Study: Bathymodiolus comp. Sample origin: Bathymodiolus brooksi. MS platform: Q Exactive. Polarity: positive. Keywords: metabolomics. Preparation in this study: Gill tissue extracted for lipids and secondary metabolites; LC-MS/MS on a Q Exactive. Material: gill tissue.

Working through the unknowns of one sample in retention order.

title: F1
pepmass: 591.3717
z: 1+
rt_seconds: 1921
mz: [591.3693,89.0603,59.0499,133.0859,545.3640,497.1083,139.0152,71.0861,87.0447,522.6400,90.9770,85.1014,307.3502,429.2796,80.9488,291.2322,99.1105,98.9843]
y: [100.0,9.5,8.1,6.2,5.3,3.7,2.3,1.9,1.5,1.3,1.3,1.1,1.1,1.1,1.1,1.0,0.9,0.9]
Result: Small ions: 133.0859 C6H13O3+, 89.0603 C4H9O2+, 87.0447 C4H7O2+, 85.1014 C6H13+, 71.0861 C5H11+.

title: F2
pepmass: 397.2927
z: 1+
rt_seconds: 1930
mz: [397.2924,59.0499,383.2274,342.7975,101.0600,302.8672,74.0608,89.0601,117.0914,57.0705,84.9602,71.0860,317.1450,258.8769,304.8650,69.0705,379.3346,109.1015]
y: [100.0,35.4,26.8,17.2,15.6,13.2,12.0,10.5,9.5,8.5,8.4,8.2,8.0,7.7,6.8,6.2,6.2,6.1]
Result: Small ions: 117.0914 C6H13O2+, 109.1015 C8H13+, 101.0600 C5H9O2+, 89.0601 C4H9O2+, 74.0608 C3H8NO+, 71.0860 C5H11+, 69.0705 C5H9+, 57.0705 C4H9+.

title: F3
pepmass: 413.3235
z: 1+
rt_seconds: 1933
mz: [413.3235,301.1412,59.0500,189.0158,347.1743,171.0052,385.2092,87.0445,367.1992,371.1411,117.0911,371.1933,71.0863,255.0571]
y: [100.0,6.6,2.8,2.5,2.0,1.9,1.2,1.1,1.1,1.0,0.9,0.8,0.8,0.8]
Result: Small ions: 117.0911 C6H13O2+, 87.0445 C4H7O2+.

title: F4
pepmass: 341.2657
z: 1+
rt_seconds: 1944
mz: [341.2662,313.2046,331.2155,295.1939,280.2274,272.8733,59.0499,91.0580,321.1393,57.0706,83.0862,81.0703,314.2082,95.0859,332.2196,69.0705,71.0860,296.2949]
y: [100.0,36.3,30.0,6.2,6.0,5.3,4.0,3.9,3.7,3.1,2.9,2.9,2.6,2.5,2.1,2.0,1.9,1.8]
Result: Small ions: 95.0859 C7H11+, 83.0862 C6H11+, 81.0703 C6H9+, 71.0860 C5H11+, 69.0705 C5H9+.

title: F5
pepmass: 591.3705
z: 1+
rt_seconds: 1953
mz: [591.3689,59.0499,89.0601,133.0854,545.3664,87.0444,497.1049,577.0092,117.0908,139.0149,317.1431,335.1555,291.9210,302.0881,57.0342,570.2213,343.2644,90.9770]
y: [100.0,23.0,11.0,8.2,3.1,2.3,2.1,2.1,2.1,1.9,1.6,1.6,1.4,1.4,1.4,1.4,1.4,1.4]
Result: Mass differences fit CH2O2 to 545.3664. Small ions: 89.0601 C4H9O2+, 87.0444 C4H7O2+.

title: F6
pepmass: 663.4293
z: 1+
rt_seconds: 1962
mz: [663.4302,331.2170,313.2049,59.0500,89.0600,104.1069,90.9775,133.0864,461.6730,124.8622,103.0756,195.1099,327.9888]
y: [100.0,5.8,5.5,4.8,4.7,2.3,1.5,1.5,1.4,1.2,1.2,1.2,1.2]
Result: Small ions: 133.0864 C6H13O3+, 104.1069 C5H14NO+, 103.0756 C5H11O2+, 89.0600 C4H9O2+.

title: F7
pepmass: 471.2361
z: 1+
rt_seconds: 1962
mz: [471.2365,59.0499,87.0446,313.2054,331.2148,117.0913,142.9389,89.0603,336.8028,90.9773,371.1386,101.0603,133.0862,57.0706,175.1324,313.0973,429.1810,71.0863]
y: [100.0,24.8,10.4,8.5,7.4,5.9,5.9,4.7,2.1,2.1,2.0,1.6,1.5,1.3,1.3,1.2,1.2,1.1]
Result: Small ions: 133.0862 C6H13O3+, 117.0913 C6H13O2+, 101.0603 C5H9O2+, 89.0603 C4H9O2+, 87.0446 C4H7O2+.

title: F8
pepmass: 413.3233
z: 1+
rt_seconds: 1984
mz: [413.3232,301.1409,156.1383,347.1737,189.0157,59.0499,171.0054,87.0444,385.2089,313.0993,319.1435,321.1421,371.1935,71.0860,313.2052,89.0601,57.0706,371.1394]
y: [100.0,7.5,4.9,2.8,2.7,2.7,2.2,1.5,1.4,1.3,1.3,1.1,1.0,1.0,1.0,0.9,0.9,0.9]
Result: Small ions: 156.1383 C9H18NO+, 89.0601 C4H9O2+, 87.0444 C4H7O2+, 71.0860 C5H11+.

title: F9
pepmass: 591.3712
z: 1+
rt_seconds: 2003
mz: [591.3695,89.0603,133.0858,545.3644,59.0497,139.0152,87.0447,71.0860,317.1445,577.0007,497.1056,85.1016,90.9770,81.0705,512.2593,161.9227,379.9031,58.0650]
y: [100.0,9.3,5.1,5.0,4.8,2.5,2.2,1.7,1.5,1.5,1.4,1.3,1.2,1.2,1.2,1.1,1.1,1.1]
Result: Small ions: 89.0603 C4H9O2+, 87.0447 C4H7O2+, 85.1016 C6H13+, 81.0705 C6H9+, 71.0860 C5H11+, 59.0497 C3H7O+, 58.0650 C3H8N+.

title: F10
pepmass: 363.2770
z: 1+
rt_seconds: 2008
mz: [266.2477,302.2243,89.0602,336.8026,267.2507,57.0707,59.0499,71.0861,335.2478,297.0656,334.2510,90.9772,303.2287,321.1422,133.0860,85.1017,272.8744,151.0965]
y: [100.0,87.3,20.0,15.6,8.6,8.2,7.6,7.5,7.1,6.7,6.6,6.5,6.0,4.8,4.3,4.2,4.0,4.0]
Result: Small ions: 89.0602 C4H9O2+, 71.0861 C5H11+.

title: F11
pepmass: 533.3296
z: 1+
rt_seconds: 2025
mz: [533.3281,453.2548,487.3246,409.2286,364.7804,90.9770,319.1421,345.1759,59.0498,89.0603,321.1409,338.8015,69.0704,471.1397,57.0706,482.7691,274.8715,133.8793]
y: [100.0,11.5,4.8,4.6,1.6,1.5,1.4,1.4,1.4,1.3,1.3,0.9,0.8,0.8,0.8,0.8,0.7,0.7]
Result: Mass differences fit CH2O2 to 487.3246. Small ions: 89.0603 C4H9O2+, 69.0704 C5H9+, 59.0498 C3H7O+.

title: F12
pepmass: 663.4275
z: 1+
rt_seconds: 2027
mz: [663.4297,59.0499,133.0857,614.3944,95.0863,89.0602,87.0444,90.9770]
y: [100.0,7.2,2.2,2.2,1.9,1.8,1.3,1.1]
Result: Small ions: 95.0863 C7H11+, 89.0602 C4H9O2+, 87.0444 C4H7O2+.

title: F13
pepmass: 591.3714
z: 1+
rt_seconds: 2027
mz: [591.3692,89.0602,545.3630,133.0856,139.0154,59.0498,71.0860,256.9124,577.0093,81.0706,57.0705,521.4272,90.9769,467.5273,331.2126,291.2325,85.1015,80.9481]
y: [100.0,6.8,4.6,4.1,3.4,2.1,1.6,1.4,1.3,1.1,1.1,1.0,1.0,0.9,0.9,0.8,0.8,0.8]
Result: Small ions: 89.0602 C4H9O2+, 85.1015 C6H13+, 81.0706 C6H9+, 71.0860 C5H11+, 59.0498 C3H7O+, 57.0705 C4H9+.

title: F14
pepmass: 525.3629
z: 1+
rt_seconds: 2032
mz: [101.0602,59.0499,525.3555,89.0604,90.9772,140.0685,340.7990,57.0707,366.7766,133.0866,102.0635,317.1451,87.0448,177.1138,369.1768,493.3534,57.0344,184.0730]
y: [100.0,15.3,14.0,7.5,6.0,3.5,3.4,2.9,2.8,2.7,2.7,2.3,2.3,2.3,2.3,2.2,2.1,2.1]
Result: Ion C26H53O10+, likely [M+H]+ of C26H52O10; structure open. (p = 0.90).
Candidates for C26H52O10 [M+H]+, with the chance of each: CC(=O)OCC(C)OCC(C)OCC(C)OCC(C)OCC(C)OCC(C)OCC(C)OCC(C)O (in silico): 7%; CC(=O)OC(C)COC(C)COC(C)COC(C)COC(C)COC(C)COC(C)COC(C)CO (in silico): 5%; CC(=O)OCCCOCCCOCCCOCCCOCCCOCCCOCCCOCCCO: 4%; not listed: 84%
Peaks: 59.0499 C3H7O+; 89.0604 C4H9O2+; 101.0602 C5H9O2+

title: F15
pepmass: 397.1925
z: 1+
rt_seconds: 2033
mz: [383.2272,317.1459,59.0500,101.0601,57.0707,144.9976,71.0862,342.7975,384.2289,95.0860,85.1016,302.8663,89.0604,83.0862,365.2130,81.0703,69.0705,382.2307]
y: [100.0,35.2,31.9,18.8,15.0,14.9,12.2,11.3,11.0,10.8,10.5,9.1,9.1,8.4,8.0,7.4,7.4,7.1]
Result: Small ions: 101.0601 C5H9O2+, 95.0860 C7H11+, 89.0604 C4H9O2+, 85.1016 C6H13+, 83.0862 C6H11+, 81.0703 C6H9+, 71.0862 C5H11+, 69.0705 C5H9+.

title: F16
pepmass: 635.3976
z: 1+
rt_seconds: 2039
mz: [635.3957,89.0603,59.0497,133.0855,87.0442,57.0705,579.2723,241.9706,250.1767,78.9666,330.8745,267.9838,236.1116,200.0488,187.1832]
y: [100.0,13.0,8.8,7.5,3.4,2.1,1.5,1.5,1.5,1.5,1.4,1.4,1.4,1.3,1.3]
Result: Small ions: 89.0603 C4H9O2+, 87.0442 C4H7O2+, 59.0497 C3H7O+, 57.0705 C4H9+.

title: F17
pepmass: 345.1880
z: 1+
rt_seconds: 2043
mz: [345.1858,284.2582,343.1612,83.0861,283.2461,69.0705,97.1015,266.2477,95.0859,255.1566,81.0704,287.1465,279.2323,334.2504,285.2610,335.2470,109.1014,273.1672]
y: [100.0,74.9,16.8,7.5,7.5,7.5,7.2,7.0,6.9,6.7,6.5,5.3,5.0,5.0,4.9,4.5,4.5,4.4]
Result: Small ions: 109.1014 C8H13+, 97.1015 C7H13+, 95.0859 C7H11+, 83.0861 C6H11+, 81.0704 C6H9+, 69.0705 C5H9+.

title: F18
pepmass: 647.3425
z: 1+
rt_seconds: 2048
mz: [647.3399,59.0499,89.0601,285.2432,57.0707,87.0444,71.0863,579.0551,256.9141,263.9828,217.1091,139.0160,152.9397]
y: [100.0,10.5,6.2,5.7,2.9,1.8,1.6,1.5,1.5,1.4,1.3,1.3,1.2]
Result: Small ions: 89.0601 C4H9O2+, 87.0444 C4H7O2+.

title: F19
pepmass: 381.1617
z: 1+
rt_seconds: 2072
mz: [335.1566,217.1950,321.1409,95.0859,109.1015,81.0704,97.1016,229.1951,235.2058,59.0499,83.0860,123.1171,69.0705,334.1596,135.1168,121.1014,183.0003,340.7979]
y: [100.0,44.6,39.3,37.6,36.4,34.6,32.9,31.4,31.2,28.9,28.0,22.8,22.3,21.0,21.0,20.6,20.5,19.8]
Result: Mass differences fit CH2O2 to 335.1566, C2H4O2 to 321.1409. Small ions: 135.1168 C10H15+, 123.1171 C9H15+, 121.1014 C9H13+, 109.1015 C8H13+, 97.1016 C7H13+, 95.0859 C7H11+, 83.0860 C6H11+, 81.0704 C6H9+, 69.0705 C5H9+.

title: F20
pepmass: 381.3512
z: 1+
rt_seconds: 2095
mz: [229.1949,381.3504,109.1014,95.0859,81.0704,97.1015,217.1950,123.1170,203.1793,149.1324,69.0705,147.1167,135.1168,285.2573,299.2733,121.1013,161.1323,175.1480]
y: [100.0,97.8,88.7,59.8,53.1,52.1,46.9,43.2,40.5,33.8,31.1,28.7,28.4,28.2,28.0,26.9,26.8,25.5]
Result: Small ions: 135.1168 C10H15+, 123.1170 C9H15+, 121.1013 C9H13+, 109.1014 C8H13+, 97.1015 C7H13+, 95.0859 C7H11+, 81.0704 C6H9+, 69.0705 C5H9+.

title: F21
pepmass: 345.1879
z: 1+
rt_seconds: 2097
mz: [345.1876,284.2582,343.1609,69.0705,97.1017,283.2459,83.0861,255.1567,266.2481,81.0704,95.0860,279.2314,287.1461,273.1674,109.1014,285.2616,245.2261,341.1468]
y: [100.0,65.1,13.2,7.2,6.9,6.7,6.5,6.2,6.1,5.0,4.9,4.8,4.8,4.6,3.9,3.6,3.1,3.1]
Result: Small ions: 109.1014 C8H13+, 97.1017 C7H13+, 95.0860 C7H11+, 83.0861 C6H11+, 81.0704 C6H9+, 69.0705 C5H9+.

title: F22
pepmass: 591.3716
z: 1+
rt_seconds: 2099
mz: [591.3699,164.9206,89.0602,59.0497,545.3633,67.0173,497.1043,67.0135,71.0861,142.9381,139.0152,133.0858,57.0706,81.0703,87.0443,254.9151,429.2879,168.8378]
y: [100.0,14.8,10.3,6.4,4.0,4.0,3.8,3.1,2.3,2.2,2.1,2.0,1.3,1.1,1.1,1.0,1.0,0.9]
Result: Small ions: 89.0602 C4H9O2+, 87.0443 C4H7O2+, 81.0703 C6H9+, 71.0861 C5H11+, 59.0497 C3H7O+.

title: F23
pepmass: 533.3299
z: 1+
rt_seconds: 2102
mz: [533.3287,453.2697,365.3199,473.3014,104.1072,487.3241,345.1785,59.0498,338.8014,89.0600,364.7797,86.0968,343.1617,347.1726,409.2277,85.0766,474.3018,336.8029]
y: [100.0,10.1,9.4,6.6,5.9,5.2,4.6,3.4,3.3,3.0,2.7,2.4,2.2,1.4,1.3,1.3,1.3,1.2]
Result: Small ions: 104.1072 C5H14NO+, 89.0600 C4H9O2+, 86.0968 C5H12N+, 85.0766 C4H9N2+, 59.0498 C3H7O+.

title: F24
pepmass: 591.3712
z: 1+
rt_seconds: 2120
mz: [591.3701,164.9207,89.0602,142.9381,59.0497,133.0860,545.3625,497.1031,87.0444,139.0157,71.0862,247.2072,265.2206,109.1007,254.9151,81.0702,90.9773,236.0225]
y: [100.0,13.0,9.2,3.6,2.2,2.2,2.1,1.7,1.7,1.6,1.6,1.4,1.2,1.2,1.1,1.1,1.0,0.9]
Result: Small ions: 133.0860 C6H13O3+, 89.0602 C4H9O2+, 87.0444 C4H7O2+, 81.0702 C6H9+, 71.0862 C5H11+, 59.0497 C3H7O+.

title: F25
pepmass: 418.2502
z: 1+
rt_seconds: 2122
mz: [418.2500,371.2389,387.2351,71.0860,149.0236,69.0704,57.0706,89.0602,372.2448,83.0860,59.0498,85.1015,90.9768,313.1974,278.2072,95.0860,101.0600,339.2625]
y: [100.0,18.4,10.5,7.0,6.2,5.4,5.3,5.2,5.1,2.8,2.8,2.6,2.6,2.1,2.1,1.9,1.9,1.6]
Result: Small ions: 101.0600 C5H9O2+, 95.0860 C7H11+, 89.0602 C4H9O2+, 85.1015 C6H13+, 83.0860 C6H11+, 71.0860 C5H11+, 69.0704 C5H9+, 59.0498 C3H7O+.
